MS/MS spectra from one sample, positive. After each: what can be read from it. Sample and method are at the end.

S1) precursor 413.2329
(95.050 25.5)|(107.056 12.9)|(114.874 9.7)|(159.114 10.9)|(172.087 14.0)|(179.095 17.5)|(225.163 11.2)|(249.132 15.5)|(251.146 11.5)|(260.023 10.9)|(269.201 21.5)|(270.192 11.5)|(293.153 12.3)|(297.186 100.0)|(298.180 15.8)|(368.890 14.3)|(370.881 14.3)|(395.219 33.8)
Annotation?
Tentative composition C25H33O5+. (p = 0.69). RT = 6.0 min

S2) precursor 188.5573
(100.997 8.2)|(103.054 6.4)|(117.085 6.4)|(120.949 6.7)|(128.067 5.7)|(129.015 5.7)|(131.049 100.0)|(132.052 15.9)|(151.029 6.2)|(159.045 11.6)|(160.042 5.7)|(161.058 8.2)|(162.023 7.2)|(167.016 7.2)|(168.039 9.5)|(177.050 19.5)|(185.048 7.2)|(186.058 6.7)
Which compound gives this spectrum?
No confident match or formula. RT = 6.1 min

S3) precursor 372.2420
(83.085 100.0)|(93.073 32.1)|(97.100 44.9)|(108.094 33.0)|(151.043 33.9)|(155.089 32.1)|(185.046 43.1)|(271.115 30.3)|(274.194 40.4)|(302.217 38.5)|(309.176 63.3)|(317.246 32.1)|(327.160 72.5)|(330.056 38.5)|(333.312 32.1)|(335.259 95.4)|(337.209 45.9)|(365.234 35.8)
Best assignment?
Small ions: 97.100 C7H13+, 83.085 C6H11+. RT = 8.6 min

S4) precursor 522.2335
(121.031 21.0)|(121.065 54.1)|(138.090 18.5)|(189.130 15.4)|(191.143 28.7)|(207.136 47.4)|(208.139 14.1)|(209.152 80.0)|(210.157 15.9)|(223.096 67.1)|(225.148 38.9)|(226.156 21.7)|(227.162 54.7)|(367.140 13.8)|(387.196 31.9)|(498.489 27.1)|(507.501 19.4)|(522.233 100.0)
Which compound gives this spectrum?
Not annotated. RT = 2.1 min

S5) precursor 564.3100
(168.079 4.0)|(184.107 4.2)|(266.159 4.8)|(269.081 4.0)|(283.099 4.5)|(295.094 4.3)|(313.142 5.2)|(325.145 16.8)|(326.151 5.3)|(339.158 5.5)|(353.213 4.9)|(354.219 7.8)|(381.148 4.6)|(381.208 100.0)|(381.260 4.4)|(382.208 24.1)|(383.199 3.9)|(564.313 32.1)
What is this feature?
Candidate ion formulas, none certain: C30H47NO7P+, score 0.13. RT = 11.0 min

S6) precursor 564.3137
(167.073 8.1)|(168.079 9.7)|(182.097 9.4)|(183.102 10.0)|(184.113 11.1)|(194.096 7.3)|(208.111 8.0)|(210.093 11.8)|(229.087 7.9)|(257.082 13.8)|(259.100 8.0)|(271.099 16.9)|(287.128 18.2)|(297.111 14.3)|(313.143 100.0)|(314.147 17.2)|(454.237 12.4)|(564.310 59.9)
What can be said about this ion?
Tentative composition C37H42NO4+. (p = 0.53). RT = 10.0 min

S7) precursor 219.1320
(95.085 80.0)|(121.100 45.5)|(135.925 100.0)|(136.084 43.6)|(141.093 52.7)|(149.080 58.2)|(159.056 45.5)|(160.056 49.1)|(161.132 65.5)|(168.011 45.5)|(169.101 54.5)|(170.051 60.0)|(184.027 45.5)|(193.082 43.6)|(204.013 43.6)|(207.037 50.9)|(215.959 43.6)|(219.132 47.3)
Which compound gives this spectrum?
Not annotated. RT = 10.1 min

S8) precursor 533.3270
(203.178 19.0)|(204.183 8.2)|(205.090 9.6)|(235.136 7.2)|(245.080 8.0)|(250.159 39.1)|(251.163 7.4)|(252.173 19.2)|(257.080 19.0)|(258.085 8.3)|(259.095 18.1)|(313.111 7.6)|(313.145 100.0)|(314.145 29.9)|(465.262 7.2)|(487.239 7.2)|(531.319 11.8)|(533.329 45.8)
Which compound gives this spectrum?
Candidate ion formulas, none certain: C26H49N2O7S+, score 0.23. RT = 10.1 min

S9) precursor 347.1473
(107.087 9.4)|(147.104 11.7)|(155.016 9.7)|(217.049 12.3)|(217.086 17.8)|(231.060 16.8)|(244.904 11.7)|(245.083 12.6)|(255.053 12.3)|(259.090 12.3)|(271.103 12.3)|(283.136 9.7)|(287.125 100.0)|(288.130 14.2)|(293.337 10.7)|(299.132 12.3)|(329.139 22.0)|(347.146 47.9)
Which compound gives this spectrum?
Precursor loses C2H4O2 to 287.125. Tentative composition C19H23O6+. (p = 0.58). RT = 5.2 min

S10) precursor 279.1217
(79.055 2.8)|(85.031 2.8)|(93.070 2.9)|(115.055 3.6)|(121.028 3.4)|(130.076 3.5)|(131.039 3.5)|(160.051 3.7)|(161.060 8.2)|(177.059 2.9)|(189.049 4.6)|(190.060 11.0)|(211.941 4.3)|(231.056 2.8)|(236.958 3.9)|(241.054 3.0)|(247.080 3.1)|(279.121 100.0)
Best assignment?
The ion is C15H19O5+. This scan alone may not settle the call. RT = 3.1 min

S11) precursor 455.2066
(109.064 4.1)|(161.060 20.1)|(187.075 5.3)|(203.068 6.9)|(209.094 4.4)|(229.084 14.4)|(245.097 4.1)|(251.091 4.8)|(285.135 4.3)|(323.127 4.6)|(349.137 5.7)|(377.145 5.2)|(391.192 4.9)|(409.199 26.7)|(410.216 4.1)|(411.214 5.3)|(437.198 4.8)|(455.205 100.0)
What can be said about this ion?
Precursor loses CO2 to 411.214, CH2O2 to 409.199, CH2O2 + H2O to 391.192. Tentative composition C26H31O7+. (p = 0.84). RT = 5.7 min

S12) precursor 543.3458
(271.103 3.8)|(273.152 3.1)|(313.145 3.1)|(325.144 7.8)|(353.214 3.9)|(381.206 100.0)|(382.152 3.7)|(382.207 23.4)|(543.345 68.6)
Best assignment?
Candidate ion formulas, none certain: C28H51N2O6S+, score 0.27. RT = 12.7 min

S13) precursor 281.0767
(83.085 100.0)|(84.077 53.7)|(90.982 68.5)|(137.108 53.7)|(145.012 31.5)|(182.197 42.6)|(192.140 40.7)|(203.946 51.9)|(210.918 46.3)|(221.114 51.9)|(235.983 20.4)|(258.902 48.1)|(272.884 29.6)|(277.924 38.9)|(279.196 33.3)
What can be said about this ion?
Tentative composition C15H14NaO4+. Another ion of the same compound would help confirm this. Much of the strong signal is not assigned to this ion. RT = 11.5 min

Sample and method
Species: Citrus sinensis
Instrument: maXis 4G
Preparation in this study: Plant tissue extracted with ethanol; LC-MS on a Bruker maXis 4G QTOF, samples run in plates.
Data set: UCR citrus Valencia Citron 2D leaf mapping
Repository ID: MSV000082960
